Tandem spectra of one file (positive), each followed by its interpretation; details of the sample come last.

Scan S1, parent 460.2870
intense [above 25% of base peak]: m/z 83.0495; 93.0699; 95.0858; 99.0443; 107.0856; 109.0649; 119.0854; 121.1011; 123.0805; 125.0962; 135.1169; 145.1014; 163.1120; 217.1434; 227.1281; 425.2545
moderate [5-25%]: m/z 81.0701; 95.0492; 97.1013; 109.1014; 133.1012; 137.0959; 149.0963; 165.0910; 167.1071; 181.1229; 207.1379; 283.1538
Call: Small ions: 163.1120 C11H15O+, 149.0963 C10H13O+, 145.1014 C11H13+, 135.1169 C10H15+, 133.1012 C10H13+, 119.0854 C9H11+, 109.1014 C8H13+, 109.0649 C7H9O+, 107.0856 C8H11+, 99.0443 C5H7O2+, 97.1013 C7H13+, 95.0858 C7H11+, 95.0492 C6H7O+, 93.0699 C7H9+, 83.0495 C5H7O+, 81.0701 C6H9+. Retention 4.6 min.

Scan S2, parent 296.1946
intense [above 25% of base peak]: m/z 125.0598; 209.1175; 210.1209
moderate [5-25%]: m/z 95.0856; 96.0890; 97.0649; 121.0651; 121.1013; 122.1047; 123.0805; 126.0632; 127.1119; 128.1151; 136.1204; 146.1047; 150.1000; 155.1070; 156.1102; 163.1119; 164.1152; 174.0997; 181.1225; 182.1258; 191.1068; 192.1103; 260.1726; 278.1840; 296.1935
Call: Tentative composition C17H27O4+. What was isolated is the M+1 isotope of that ion. Retention 3.8 min.

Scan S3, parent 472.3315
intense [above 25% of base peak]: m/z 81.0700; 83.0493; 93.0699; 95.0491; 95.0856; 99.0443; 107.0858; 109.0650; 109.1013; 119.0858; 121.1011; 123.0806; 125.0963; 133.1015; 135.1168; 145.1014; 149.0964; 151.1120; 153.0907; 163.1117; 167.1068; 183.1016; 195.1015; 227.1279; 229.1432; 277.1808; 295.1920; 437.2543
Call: Small ions: 151.1120 C10H15O+, 149.0964 C10H13O+, 145.1014 C11H13+, 135.1168 C10H15+, 133.1015 C10H13+, 119.0858 C9H11+, 109.1013 C8H13+, 109.0650 C7H9O+, 107.0858 C8H11+, 99.0443 C5H7O2+, 95.0856 C7H11+, 95.0491 C6H7O+, 93.0699 C7H9+, 83.0493 C5H7O+, 81.0700 C6H9+. Retention 5.0 min.

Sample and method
Study organism: Homo sapiens
Mass spectrometer: Q Exactive
Preparation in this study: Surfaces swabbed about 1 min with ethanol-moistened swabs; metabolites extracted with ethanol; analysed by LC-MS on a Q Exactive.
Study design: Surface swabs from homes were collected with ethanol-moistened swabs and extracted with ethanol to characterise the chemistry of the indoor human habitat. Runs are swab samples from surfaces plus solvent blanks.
Setting: house
Material: surface swab
Extract: ethanol
Data set: Homechem LCMS data
Keywords: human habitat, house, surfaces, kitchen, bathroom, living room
